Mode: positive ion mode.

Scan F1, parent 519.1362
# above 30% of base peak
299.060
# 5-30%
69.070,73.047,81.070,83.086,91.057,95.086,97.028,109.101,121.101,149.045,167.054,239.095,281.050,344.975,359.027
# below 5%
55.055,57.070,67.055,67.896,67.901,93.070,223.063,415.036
Reads as siloxane background ion. (p = 0.95). It comes off at 23.6 min.

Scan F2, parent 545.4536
# above 30% of base peak
67.055 [C5H7+],69.070 [C5H9+],81.070 [C6H9+],83.086 [C6H11+],95.086 [C7H11+],97.101 [C7H13+],109.101 [C8H13+],121.101 [C9H13+],123.116 [C9H15+],135.116 [C10H15+],545.455 [C35H61O4+ (precursor)]
# 5-30%
55.055 [C4H7+],57.070 [C4H9+],71.086 [C5H11+],79.054 [C6H7+],93.070 [C7H9+],107.086 [C8H11+],111.117 [C8H15+],119.085 [C9H11+],133.101 [C10H13+],137.132 [C10H17+],147.116 [C11H15+],149.132 [C11H17+],151.148 [C11H19+],161.132 [C12H17+],163.148 [C12H19+],175.148 [C13H19+],217.194 [C16H25+],235.129,235.205 [C16H27O+],237.220 [C16H29O+],311.256,453.407 [C32H53O+ (C3H8O3 lost)],471.418 [C32H55O2+ (C3H6O2 lost)],489.430 [C32H57O3+ (C3H4O lost)]
# below 5%
111.080 [C7H11O+]
Tentative composition C35H61O4+. (p = 0.70). It comes off at 23.6 min.

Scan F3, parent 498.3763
# above 30% of base peak
109.101 [C8H13+],173.117 [C9H17O3+],229.143 [C12H21O4+],309.241 [C19H33O3+]
# 5-30%
67.055 [C5H7+],81.070 [C6H9+],83.086 [C6H11+],95.086 [C7H11+],121.100 [C9H13+],155.106 [C9H15O2+],463.342 [C28H47O5+ (H2O + NH3 lost)]
# below 5%
57.034,57.070,59.049,69.070 [C5H9+],116.121,119.085,123.117,135.116 [C10H15+],137.096,137.133,149.132,217.195,235.205,339.201
C28H52NO6+; most likely C28H48O6 as [M+NH4]+. No structure assigned. Likely class: Glycerolipids. (p = 0.99). It comes off at 23.6 min.

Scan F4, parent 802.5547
# above 30% of base peak
104.071 [C4H10NO2+],184.073 [C5H15NO4P+],339.288 [C21H39O3+]
# 5-30%
56.050 [C3H6N+],67.055 [C5H7+],69.070 [C5H9+],81.070 [C6H9+],83.086 [C6H11+],95.086 [C7H11+],97.101 [C7H13+],109.101 [C8H13+],265.250,601.513
# below 5%
60.071,70.064,123.117 [C9H15+],134.174,135.116 [C10H15+],464.533
Tentatively the lipid PS 37:2 (C43H80NO10P, [M+H]+). (p = 0.68). It comes off at 23.6 min.

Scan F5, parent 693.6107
# above 30% of base peak
70.065 [C4H8N+],115.086 [C5H11N2O+]
# 5-30%
116.070 [C5H10NO2+],361.319 [C23H41N2O+],379.330 [C23H43N2O2+],380.314 [C23H42NO3+],397.341 [C23H45N2O3+]
# below 5%
69.070,81.070,83.086,95.086,97.076,97.101,109.101,121.101,133.097,135.116,141.065,157.097,159.076,265.252,333.324,398.325,411.357,415.351,693.611 [C42H81N2O5+ (precursor)]
C42H81N2O5+; most likely C42H80N2O5 as [M+H]+. No structure assigned. Likely class: Carboxylic acids and derivatives. (p = 0.98). It comes off at 23.6 min.
Candidates for C42H80N2O5 [M+H]+, with the chance of each: CCCCCCCCCCCCCCCC(CC(=O)NC(CCCN)C(=O)O)OC(=O)CCCCCCCCCC1CC1CCCCCC 0.24; CCCCCCCCCC=CCCCCCCCC(=O)OC(CCCCCCCCC)CCCCCCCC(=O)NC(CCCN)C(=O)O 0.03; CCCCCCCCC=CCCCCCCCCC(=O)OC(CCCCCCCCCCCCCCC)CC(=O)NC(CCCN)C(=O)O (in silico) 0.03; not listed 0.70

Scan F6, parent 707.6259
# above 30% of base peak
129.102 [C6H13N2O+],411.356 [C24H47N2O3+]
# 5-30%
84.081 [C5H10N+],116.070 [C5H10NO2+],147.112 [C6H15N2O2+],173.091 [C7H13N2O3+],375.336 [C24H43N2O+],380.314 [C23H42NO3+],393.346 [C24H45N2O2+],429.367 [C24H49N2O4+],550.314,606.376,662.437,707.627 [C43H83N2O5+ (precursor)]
# below 5%
57.070,70.065 [C4H8N+],81.070,83.086,95.086,97.101,104.070,109.101,112.076,115.087,130.086 [C6H12NO2+],155.081,184.073,265.252 [C18H33O+],493.248,494.251,495.264,549.310,551.326,552.497,605.373,607.386
Tentative composition C43H83N2O5+. (p = 0.78). It comes off at 23.6 min.

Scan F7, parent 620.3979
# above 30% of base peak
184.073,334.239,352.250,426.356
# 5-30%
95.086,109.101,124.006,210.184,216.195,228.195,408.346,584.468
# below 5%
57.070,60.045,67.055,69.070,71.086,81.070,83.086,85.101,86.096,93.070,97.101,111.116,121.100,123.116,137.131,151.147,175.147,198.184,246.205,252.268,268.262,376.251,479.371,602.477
Fragments with one fitting formula: 109.101 C8H13+, 95.086 C7H11+. It comes off at 23.6 min.

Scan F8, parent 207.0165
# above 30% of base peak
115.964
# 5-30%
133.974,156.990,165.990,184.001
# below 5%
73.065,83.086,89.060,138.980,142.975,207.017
Reads as inorganic or metal-containing ion. (p = 0.80). It comes off at 23.6 min.

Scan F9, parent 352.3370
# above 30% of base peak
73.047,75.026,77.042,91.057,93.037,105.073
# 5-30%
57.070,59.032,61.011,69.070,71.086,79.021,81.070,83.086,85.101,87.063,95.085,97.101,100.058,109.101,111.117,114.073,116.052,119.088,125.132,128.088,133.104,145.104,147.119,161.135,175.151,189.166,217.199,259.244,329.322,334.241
Fragments with one fitting formula: 125.132 C9H17+, 111.117 C8H15+, 109.101 C8H13+, 97.101 C7H13+, 95.085 C7H11+, 85.101 C6H13+, 83.086 C6H11+, 81.070 C6H9+, 71.086 C5H11+, 69.070 C5H9+, 57.070 C4H9+. It comes off at 23.7 min.

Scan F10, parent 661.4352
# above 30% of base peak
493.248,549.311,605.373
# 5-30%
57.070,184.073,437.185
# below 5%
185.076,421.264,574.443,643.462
Losses from the precursor: C4H8 to 605.373. Fragments with one fitting formula: 57.070 C4H9+. It comes off at 23.7 min.

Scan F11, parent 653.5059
# above 30% of base peak
106.050 [C3H8NO3+],115.086 [C5H11N2O+],145.060 [C5H9N2O3+],251.236 [C17H31O+],280.262 [C18H34NO+]
# 5-30%
60.045 [C2H6NO+],70.065 [C4H8N+],83.086 [C6H11+],95.086 [C7H11+],97.101 [C7H13+],111.117 [C8H15+],135.116 [C10H15+],163.071 [C5H11N2O4+],184.073 [C9H12O4+•],233.225 [C17H29+],237.220 [C16H29O+],278.247 [C18H32NO+],296.257 [C18H34NO2+],298.274 [C18H36NO2+],308.257 [C19H34NO2+],326.268 [C19H36NO3+],395.288,413.299 [C22H41N2O5+]
# below 5%
55.055,81.070 [C6H9+],88.040,109.101 [C8H13+],121.101,123.116,137.132 [C10H17+],149.132 [C11H17+],249.220 [C17H29O+],306.242 [C19H32NO2+],312.254,324.250,393.273 [C22H37N2O4+]
Tentatively CCCCCC=CCCCCCCCC(=O)OC(CCCCCCCC)CCCCCCCC(=O)NCC(=O)NC(CO)C(=O)O or a related isomer (C37H68N2O7, [M+H]+). Likely class: Carboxylic acids and derivatives. (p = 0.52). It comes off at 23.7 min.
Candidates for C37H68N2O7 [M+H]+, with the chance of each: CC(C)CCCCCCCC=CCCC(=O)OC(CCCCCCCCCCCC(C)C)CC(=O)NCC(=O)NC(CO)C(=O)O 0.30; CCCCCC=CCCCCCCCC(=O)OC(CCCCCCCC)CCCCCCCC(=O)NCC(=O)NC(CO)C(=O)O 0.08; not listed 0.62

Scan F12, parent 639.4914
# above 30% of base peak
106.050 [C3H8NO3+],145.060 [C5H9N2O3+],237.220 [C16H29O+],266.247 [C17H32NO+],294.241 [C18H32NO2+],381.273 [C21H37N2O4+]
# 5-30%
60.045 [C2H6NO+],81.070 [C6H9+],83.086 [C6H11+],88.039 [C3H6NO2+],95.086 [C7H11+],97.101 [C7H13+],109.101 [C8H13+],115.086 [C5H11N2O+],121.101 [C9H13+],123.117 [C9H15+],135.116 [C10H15+],163.070 [C5H11N2O4+],219.209 [C16H27+],310.236 [C18H32NO3+],312.252 [C18H34NO3+],399.283 [C21H39N2O5+]
# below 5%
55.018,69.070,70.065,104.070,111.117 [C8H15+],116.034,116.090,149.132 [C11H17+],171.040,252.232,280.263,284.259 [C17H34NO2+],328.246,363.261
C36H67N2O7+; most likely C36H66N2O7 as [M+H]+. No structure assigned. Likely class: Carboxylic acids and derivatives. (p = 1.00). It comes off at 23.7 min.
Candidates for C36H66N2O7 [M+H]+, with the chance of each: CC(C)CCCCCCCC=CCCC(=O)OC(CCCCCCCCCCC(C)C)CC(=O)NCC(=O)NC(CO)C(=O)O 0.30; CCCCCC=CCCCCCCCC(=O)OC(CCCCCCCC)CCCCCCC(=O)NCC(=O)NC(CO)C(=O)O 0.11; not listed 0.59

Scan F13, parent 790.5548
# above 30% of base peak
104.071 [C4H10NO2+],589.516 [C38H69O4+]
# 5-30%
56.050 [C3H6N+],67.055 [C5H7+],69.070 [C5H9+],81.070 [C6H9+],83.086 [C6H11+],95.086 [C7H11+],97.101 [C7H13+],109.101 [C8H13+],121.101 [C9H13+],123.117 [C9H15+],135.116 [C10H15+],237.221 [C16H29O+]
# below 5%
55.055,57.070,71.086,79.054,85.076,93.070,107.085,111.080,111.117 [C8H15+],128.118,137.132,149.132 [C11H17+],151.147,163.148,168.078,177.163,184.073,219.209,261.256,279.268
Probably PS 36:1, C42H80NO10P, as [M+H]+. (p = 0.85). It comes off at 23.7 min.

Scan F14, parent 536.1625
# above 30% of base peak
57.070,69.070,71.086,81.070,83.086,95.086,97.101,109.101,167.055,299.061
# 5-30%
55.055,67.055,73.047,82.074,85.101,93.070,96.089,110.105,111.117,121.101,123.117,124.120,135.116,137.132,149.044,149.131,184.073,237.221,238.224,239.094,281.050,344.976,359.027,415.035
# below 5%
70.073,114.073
Fragments with one fitting formula: 137.132 C10H17+, 135.116 C10H15+, 123.117 C9H15+, 121.101 C9H13+, 111.117 C8H15+, 109.101 C8H13+, 97.101 C7H13+, 95.086 C7H11+, 93.070 C7H9+, 85.101 C6H13+, 83.086 C6H11+, 81.070 C6H9+, 71.086 C5H11+, 69.070 C5H9+, 67.055 C5H7+, 57.070 C4H9+, 55.055 C4H7+. It comes off at 23.8 min.

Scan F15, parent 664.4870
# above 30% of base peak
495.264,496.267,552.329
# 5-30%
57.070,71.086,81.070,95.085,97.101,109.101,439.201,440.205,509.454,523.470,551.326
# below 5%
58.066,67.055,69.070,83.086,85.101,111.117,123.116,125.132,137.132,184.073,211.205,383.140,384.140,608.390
Composition C35H71NO8P+; not identified further. Some main peaks are unassigned, so the spectrum may be mixed. It comes off at 23.8 min.

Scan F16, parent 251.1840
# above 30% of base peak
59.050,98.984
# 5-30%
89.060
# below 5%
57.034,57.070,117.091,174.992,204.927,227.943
Composition C12H27O5+; not identified further. Some main peaks are unassigned, so the spectrum may be mixed. It comes off at 23.8 min.

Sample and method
Organism or sample type: Olleya algicola
MS platform: Q Exactive Plus
Preparation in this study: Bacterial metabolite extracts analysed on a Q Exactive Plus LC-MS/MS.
Material: bacterial metabolite extract
Setting: Wadden Sea isolate
Study: microbeMASST submission MPI Bremen
